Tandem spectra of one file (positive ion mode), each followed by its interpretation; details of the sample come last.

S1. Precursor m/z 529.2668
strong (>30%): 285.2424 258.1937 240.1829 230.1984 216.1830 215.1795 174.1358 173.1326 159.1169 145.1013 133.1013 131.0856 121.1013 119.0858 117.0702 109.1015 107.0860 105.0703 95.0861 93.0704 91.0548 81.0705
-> The ion is C23H45O11S+. This ion alone may not settle the call. Retention 583 s.
Fragment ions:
  81.0705 C6H9+
  91.0548 C7H7+
  93.0704 C7H9+
  95.0861 C7H11+
  105.0703 C8H9+
  107.0860 C8H11+
  109.1015 C8H13+
  117.0702 C9H9+
  119.0858 C9H11+
  121.1013 C9H13+
  131.0856 C10H11+
  159.1169 C12H15+
  173.1326 C13H17+
  215.1795 C16H23+
  285.2424 C17H33O3+

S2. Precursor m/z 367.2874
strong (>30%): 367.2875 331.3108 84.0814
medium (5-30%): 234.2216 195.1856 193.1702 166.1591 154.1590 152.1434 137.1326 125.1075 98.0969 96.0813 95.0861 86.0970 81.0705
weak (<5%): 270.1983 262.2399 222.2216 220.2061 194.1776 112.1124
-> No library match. Formula: undetermined. Neutral losses: HCl to 331.3108. By mass alone: 166.1591 C11H20N+, 154.1590 C10H20N+, 152.1434 C10H18N+, 137.1326 C10H17+, 125.1075 C7H13N2+, 98.0969 C6H12N+, 96.0813 C6H10N+, 95.0861 C7H11+, 86.0970 C5H12N+, 84.0814 C5H10N+, 81.0705 C6H9+. Often a marker: 84.0814 (lysine or pipecolate immonium); isomers are possible. Retention 583 s.

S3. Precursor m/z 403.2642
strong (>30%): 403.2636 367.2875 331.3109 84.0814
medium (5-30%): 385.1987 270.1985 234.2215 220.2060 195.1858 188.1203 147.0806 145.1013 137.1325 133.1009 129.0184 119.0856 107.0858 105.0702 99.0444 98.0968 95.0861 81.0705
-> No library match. Formula: undetermined. Neutral losses: HCl to 367.2875. By mass alone: 137.1325 C10H17+, 129.0184 C5H5O4+, 119.0856 C9H11+, 107.0858 C8H11+, 105.0702 C8H9+, 99.0444 C5H7O2+, 98.0968 C6H12N+, 95.0861 C7H11+, 84.0814 C5H10N+, 81.0705 C6H9+. Often a marker: 84.0814 (lysine or pipecolate immonium); isomers are possible. Retention 585 s.

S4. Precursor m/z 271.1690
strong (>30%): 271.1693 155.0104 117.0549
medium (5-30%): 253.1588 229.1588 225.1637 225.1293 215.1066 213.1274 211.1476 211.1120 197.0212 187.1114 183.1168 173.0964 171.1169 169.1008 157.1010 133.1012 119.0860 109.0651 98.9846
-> Tentative composition C18H23O2+. Retention 587 s.

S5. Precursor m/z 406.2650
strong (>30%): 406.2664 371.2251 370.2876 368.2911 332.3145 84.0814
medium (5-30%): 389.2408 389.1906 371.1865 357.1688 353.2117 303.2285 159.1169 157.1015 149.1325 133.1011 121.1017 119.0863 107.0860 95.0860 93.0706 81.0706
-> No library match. Formula: undetermined. Neutral losses: NH3 to 389.2408. By mass alone: 159.1169 C12H15+, 157.1015 C12H13+, 149.1325 C11H17+, 121.1017 C9H13+, 119.0863 C9H11+, 107.0860 C8H11+, 95.0860 C7H11+, 93.0706 C7H9+, 84.0814 C5H10N+, 81.0706 C6H9+. Often a marker: 84.0814 (lysine or pipecolate immonium); isomers are possible. Retention 584 s.

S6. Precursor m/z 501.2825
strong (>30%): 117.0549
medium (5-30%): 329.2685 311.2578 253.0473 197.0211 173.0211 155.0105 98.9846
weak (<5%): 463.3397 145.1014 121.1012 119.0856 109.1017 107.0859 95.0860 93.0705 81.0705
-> Tentatively the lipid LPG 16:0;O (C22H45O10P, [M+H]+). Retention 587 s.
Fragment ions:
  98.9846 H4O4P+
  117.0549 C5H9O3+
  155.0105 C3H8O5P+
  173.0211 C3H10O6P+
  197.0211 C5H10O6P+
  253.0473 C8H14O7P+
  329.2685 C19H37O4+

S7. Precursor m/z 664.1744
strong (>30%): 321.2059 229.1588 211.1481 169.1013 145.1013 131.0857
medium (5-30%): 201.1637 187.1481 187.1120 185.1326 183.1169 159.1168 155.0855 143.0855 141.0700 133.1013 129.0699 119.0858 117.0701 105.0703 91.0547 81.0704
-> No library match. Formula: undetermined. By mass alone: 169.1013 C13H13+, 159.1168 C12H15+, 155.0855 C12H11+, 143.0855 C11H11+, 141.0700 C11H9+, 131.0857 C10H11+, 129.0699 C10H9+, 119.0858 C9H11+, 117.0701 C9H9+, 105.0703 C8H9+, 91.0547 C7H7+, 81.0704 C6H9+. Often a marker: 91.0547 (benzyl or tropylium); isomers are possible. Retention 584 s.

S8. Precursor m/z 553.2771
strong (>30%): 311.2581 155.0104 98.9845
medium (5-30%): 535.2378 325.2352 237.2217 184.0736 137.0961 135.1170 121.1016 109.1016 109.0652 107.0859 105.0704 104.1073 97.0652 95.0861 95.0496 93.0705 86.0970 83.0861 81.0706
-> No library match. Formula: undetermined. By mass alone: 137.0961 C9H13O+, 135.1170 C10H15+, 121.1016 C9H13+, 109.1016 C8H13+, 109.0652 C7H9O+, 107.0859 C8H11+, 105.0704 C8H9+, 104.1073 C5H14NO+, 97.0652 C6H9O+, 95.0861 C7H11+, 95.0496 C6H7O+, 93.0705 C7H9+, 86.0970 C5H12N+, 83.0861 C6H11+, 81.0706 C6H9+. Retention 583 s.

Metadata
Source given for the study: environmental samples
Acquired on: Q Exactive
Study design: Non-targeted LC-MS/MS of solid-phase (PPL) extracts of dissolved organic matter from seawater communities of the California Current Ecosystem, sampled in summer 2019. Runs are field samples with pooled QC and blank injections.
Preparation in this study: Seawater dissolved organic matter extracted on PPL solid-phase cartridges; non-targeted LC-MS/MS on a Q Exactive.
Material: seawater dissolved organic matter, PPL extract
Extract: PPL solid-phase extraction
Setting: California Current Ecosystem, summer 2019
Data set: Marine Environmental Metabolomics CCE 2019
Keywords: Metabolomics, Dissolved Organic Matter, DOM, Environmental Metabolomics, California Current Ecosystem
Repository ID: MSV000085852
